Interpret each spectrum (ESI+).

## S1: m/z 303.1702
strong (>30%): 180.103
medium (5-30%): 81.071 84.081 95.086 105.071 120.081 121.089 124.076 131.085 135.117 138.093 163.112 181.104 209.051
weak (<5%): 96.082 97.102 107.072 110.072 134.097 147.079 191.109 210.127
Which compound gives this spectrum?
Best ion formula, uncertain: C17H23N2O3+. Eluted at 3.7 min.
Peak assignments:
- 210.127: C15H16N+
- 180.103: C10H14NO2+
- 163.112: C11H15O+
- 135.117: C10H15+
- 134.097: C9H12N+
- 131.085: C10H11+
- 124.076: C7H10NO+
- 120.081: C8H10N+
- 105.071: C8H9+
- 97.102: C7H13+
- 96.082: C6H10N+
- 95.086: C7H11+
- 84.081: C5H10N+
- 81.071: C6H9+

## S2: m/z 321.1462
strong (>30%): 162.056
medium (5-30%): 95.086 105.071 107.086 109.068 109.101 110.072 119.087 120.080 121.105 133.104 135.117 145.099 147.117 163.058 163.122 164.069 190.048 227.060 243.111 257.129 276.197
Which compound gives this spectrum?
Best ion formula, uncertain: C16H21N2O5+. This scan alone may not settle the call. Eluted at 3.7 min.

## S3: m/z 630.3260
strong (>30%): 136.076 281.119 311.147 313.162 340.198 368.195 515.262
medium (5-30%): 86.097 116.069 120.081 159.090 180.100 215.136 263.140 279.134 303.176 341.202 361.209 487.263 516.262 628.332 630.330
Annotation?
Best ion formula, uncertain: C33H45N5NaO6+. Eluted at 3.7 min.
Peak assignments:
- 630.330: C33H45N5NaO6+ precursor
- 515.262: C28H36N4NaO4+
- 487.263: C24H38N3NaO6+•
- 303.176: C22H23O+
- 281.119: C18H17O3+
- 279.134: C14H19N2O4+
- 215.136: C8H20N2NaO3+
- 159.090: C8H12N2Na+
- 136.076: C8H10NO+
- 120.081: C8H10N+
- 86.097: C5H12N+

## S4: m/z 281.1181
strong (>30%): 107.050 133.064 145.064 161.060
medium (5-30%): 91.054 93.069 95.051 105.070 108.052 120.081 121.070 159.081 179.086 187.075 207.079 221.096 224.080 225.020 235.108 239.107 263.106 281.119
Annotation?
Composition C18H17O3+; not identified further. Eluted at 3.7 min.
Peak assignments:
- 281.119: C18H17O3+ precursor
- 263.106: C18H15O2+
- 239.107: C16H15O2+
- 221.096: C16H13O+
- 187.075: C12H11O2+
- 179.086: C14H11+
- 161.060: C10H9O2+
- 159.081: C11H11O+
- 133.064: C9H9O+
- 107.050: C7H7O+
- 105.070: C8H9+
- 93.069: C7H9+
- 91.054: C7H7+
Candidates, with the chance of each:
- Enterolactone, O=C1OCC(Cc2cccc(O)c2)C1Cc1cccc(O)c1 as [M+H-H2O]+: 24%
- O=CC(=Cc1ccc(O)cc1)CC=Cc1ccc(O)cc1 as [M+H]+: 9%
- something else: 67%

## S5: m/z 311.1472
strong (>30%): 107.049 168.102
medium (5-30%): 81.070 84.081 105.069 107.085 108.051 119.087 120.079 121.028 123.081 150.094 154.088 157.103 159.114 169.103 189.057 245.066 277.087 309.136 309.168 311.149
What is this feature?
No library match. No confident formula. Low-mass fragments fit 123.081 C8H11O+, 107.085 C8H11+, 107.049 C7H7O+, 84.081 C5H10N+, 81.070 C6H9+. Eluted at 3.7 min.

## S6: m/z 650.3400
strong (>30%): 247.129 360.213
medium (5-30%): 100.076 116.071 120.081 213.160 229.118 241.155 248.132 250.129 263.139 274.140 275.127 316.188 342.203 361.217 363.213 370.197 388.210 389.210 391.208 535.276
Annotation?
Likely formula C31H47N5O10 ([M+H]+, ion C31H48N5O10+). Eluted at 3.7 min.
Peak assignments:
- 535.276: C26H39N4O8+
- 391.208: C17H31N2O8+
- 370.197: C17H28N3O6+
- 360.213: C16H30N3O6+
- 342.203: C16H28N3O5+
- 316.188: C14H26N3O5+
- 274.140: C11H20N3O5+
- 263.139: C14H19N2O3+
- 247.129: C10H19N2O5+
- 241.155: C12H21N2O3+
- 229.118: C10H17N2O4+
- 213.160: C11H21N2O2+
- 120.081: C8H10N+
- 116.071: C5H10NO2+
- 100.076: C5H10NO+

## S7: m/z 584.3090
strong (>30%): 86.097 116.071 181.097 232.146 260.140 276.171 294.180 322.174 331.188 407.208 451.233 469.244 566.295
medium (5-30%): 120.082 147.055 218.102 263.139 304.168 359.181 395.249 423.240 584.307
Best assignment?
Best ion formula, uncertain: C30H42N5O7+. Eluted at 3.7 min.
Peak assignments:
- 584.307: C30H42N5O7+ precursor
- 566.295: C30H40N5O6+
- 469.244: C25H33N4O5+
- 451.233: C25H31N4O4+
- 331.188: C15H27N2O6+
- 294.180: C15H24N3O3+
- 276.171: C15H22N3O2+
- 263.139: C14H19N2O3+
- 260.140: C14H18N3O2+
- 218.102: C9H16NO5+
- 181.097: C9H13N2O2+
- 147.055: C8H7N2O+
- 120.082: C8H10N+
- 116.071: C5H10NO2+
- 86.097: C5H12N+

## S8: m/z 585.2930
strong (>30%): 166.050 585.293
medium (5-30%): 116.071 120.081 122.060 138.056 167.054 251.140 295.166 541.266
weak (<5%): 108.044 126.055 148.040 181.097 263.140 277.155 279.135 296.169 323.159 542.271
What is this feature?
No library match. No confident formula. Low-mass fragments fit 138.056 C7H8NO2+, 122.060 C7H8NO+, 120.081 C8H10N+, 116.071 C5H10NO2+. Eluted at 3.8 min.

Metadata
Source: Mus musculus
Acquired on: maXis
Preparation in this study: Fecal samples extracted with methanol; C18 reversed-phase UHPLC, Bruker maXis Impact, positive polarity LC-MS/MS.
Sample metadata: material: feces; method: C18 RP-UHPLC, positive mode, maXis Impact; extract: methanol
Dataset: SEED Mouse Fecal
Keywords: mouse, fecal, SEED
